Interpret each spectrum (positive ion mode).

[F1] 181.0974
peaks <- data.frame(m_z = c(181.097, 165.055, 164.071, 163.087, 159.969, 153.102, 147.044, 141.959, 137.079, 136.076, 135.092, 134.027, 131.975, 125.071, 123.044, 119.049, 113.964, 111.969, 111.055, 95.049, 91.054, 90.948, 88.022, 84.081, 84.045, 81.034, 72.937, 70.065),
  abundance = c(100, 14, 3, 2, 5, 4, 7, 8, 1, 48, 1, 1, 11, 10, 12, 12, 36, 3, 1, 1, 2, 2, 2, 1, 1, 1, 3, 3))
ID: Ion formula probably C9H13N2O2+. May be an in-source fragment. Eluted at 30 s.
Annotated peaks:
  181.097: C9H13N2O2+ (precursor)
  164.071: C9H10NO2+ (loss of NH3)
  163.087: C9H11N2O+ (loss of H2O)
  153.102: C8H13N2O+ (loss of CO)
  136.076: C8H10NO+ (loss of CH3NO)
  125.071: C6H9N2O+ (loss of C3H4O)
  123.044: C7H7O2+ (loss of C2H6N2)
  119.049: C8H7O+ (loss of CH6N2O)
  91.054: C7H7+ (loss of C2H6N2O2)
  70.065: C4H8N+ (loss of C5H5NO2)

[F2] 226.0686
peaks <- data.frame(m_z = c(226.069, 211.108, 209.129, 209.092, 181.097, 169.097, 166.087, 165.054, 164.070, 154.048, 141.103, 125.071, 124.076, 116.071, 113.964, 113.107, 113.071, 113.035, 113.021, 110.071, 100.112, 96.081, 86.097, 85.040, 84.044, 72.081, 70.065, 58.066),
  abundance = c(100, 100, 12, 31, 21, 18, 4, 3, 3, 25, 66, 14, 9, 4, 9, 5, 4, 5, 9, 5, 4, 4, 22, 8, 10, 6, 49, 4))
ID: The ion is C8H13NNaO5+. This ion alone may not settle the call. Some main peaks are unassigned, so the spectrum may be mixed. Eluted at 48 s.

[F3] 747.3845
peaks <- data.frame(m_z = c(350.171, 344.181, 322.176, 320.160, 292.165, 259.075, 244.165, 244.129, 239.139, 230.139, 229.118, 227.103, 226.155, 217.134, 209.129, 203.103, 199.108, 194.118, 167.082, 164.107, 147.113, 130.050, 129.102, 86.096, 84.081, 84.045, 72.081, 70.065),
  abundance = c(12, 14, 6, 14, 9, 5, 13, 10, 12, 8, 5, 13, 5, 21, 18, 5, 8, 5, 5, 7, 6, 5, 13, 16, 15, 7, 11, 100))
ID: Small ions: 167.082 C8H11N2O2+, 164.107 C10H14NO+, 147.113 C6H15N2O2+, 130.050 C5H8NO3+, 129.102 C6H13N2O+, 86.096 C5H12N+, 84.081 C5H10N+, 84.045 C4H6NO+, 72.081 C4H10N+, 70.065 C4H8N+. Often a marker: 86.096 (leucine or isoleucine immonium), 84.081 (lysine or pipecolate immonium), 70.065 (proline immonium); isomers are possible. Formula: undetermined. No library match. Eluted at 143 s.

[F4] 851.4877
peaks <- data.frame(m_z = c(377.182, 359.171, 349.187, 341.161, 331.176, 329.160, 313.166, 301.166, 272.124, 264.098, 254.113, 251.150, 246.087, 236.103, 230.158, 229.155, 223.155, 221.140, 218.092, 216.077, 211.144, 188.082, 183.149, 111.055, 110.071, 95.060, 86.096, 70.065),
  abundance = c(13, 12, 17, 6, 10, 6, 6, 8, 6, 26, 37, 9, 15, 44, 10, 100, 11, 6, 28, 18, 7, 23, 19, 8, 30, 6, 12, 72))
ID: Small ions: 111.055 C5H7N2O+, 110.071 C5H8N3+, 95.060 C5H7N2+, 86.096 C5H12N+, 70.065 C4H8N+. Often a marker: 110.071 (histidine immonium), 70.065 (proline immonium); isomers are possible. Formula: undetermined. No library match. Eluted at 179 s.

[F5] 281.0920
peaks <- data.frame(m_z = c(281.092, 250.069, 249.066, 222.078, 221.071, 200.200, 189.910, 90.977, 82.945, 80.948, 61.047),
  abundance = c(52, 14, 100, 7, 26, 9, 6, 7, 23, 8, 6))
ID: Mass differences fit CH4O to 249.066, C2H4O2 to 221.071. Tentative formulas, best first: C16H13N2O3+, score 0.63. Top candidate: [M+H]+ of C16H12N2O3. Under C16H13N2O3+: assigned ions: 249.066 C15H9N2O2+, 221.071 C14H9N2O+. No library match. Eluted at 257 s.

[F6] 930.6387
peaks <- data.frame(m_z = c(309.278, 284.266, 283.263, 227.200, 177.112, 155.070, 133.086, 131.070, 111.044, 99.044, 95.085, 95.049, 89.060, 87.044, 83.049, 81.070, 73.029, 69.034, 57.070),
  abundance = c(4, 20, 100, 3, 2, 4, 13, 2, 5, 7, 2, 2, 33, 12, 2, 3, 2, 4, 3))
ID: Ion formula probably C46H92NO17+. Eluted at 400 s.
Possible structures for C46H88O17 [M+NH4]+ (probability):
  CCCCCCCCCCCCCCCC(=O)OCCOCCOCCOCCOCCOCCOCCOCCOCCOCCOCCOCCOC(=O)CCCCC(=O)O (18%)
  other (82%)
Annotated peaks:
  283.263: C18H35O2+
  133.086: C6H13O3+
  111.044: C6H7O2+
  99.044: C5H7O2+
  89.060: C4H9O2+
  87.044: C4H7O2+
  69.034: C4H5O+

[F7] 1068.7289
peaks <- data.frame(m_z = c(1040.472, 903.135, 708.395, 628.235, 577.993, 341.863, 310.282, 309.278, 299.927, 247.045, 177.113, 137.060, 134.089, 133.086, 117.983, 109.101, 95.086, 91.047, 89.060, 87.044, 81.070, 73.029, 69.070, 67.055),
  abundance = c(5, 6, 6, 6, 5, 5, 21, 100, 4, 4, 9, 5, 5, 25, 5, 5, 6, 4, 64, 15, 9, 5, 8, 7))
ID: Small ions: 137.060 C8H9O2+, 133.086 C6H13O3+, 109.101 C8H13+, 95.086 C7H11+, 89.060 C4H9O2+, 87.044 C4H7O2+, 81.070 C6H9+, 73.029 C3H5O2+, 69.070 C5H9+, 67.055 C5H7+. Often a marker: 133.086 (polyethylene glycol unit), 89.060 (polyethylene glycol unit); isomers are possible. Formula: undetermined. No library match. Eluted at 473 s.

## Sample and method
Organism: Lactobacillus acidophilus
Mass spectrometer: Q Exactive
Preparation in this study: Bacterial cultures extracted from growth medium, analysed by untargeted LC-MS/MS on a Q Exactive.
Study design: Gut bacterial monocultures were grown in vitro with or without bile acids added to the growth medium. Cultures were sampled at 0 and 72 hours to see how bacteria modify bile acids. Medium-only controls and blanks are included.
This injection: time: 72 h; treatment: no bile acids (control); strain: G000011985 | Lactobacillus acidophilus ATCC 832; material: bacterial culture
Title: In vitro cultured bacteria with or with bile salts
